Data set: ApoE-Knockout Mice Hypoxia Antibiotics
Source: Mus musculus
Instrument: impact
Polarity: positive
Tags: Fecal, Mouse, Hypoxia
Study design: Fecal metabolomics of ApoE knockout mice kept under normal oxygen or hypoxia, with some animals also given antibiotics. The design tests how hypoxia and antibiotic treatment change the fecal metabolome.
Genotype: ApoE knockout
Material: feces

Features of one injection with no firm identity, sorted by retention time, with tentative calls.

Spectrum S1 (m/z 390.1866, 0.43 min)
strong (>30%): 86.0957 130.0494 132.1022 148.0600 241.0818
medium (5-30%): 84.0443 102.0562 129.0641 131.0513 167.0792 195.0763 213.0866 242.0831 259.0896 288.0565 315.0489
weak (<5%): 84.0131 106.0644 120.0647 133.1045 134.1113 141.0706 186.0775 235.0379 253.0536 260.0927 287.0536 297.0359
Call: [M+H]+ of C16H27N3O8; a weak lead is Glu-Glu-Ile, CCC(C)C(NC(=O)C(CCC(=O)O)NC(=O)C(N)CCC(=O)O)C(=O)O or something close to it. Class: Polypeptides. (p = 0.50).
Candidates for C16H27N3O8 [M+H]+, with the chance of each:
Glu-Glu-Ile, CCC(C)C(NC(=O)C(CCC(=O)O)NC(=O)C(N)CCC(=O)O)C(=O)O: 0.13
Glu-Glu-Leu, CC(C)CC(NC(=O)C(CCC(=O)O)NC(=O)C(N)CCC(=O)O)C(=O)O: 0.09
other: 0.78
Peaks:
84.0443 = C4H6NO+
86.0957 = C5H12N+
130.0494 = C5H8NO3+
132.1022 = C6H14NO2+
148.0600 = C5H10NO4+
195.0763 = C9H11N2O3+
213.0866 = C9H13N2O4+
241.0818 = C10H13N2O5+

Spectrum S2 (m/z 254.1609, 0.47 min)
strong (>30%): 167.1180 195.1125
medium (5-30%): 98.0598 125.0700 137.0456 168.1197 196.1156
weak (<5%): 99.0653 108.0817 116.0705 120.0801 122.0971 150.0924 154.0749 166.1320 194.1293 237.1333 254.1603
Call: [M+H]+ of C11H19N5O2; a weak lead is Verpacamide A, NC(N)=NCCCC1NC(=O)C2CCCN2C1=O or something close to it. Class: Carboxylic acids and derivatives. (p = 0.65).
Candidates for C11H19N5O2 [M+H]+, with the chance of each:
Verpacamide A, NC(N)=NCCCC1NC(=O)C2CCCN2C1=O: 0.65
other: 0.35
Peaks:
98.0598 = C5H8NO+
120.0801 = C8H10N+
125.0700 = C6H9N2O+
137.0456 = C5H5N4O+
167.1180 = C9H15N2O+ (C2H5N3O lost)
195.1125 = C10H15N2O2+ (CH5N3 lost)
254.1603 = C11H20N5O2+ (precursor)

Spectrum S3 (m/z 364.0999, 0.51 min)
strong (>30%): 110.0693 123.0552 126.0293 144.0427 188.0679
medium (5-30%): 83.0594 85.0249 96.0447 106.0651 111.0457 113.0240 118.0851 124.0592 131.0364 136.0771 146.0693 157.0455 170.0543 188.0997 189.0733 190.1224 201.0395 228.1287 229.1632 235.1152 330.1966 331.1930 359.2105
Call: C12H18N3O10+; most likely C12H17N3O10 as [M+H]+. No structure assigned. Class: Organooxygen compounds. A better scan would help confirm this. (p = 0.91).
Candidates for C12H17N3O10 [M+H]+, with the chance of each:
O=C(O)C1OC(OCCn2c([N+](=O)[O-])cnc2CO)C(O)C(O)C1O: 0.43
O=C(O)C1OC(OCc2ncc([N+](=O)[O-])n2CCO)C(O)C(O)C1O (in silico): 0.07
other: 0.50
Peaks:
83.0594 = C4H7N2+
96.0447 = C5H6NO+
106.0651 = C7H8N+
113.0240 = C5H5O3+
118.0851 = C5H12NO2+
123.0552 = C6H7N2O+
126.0293 = C4H4N3O2+
131.0364 = C8H5NO+•
157.0455 = C2H9N2O6+
201.0395 = C8H9O6+
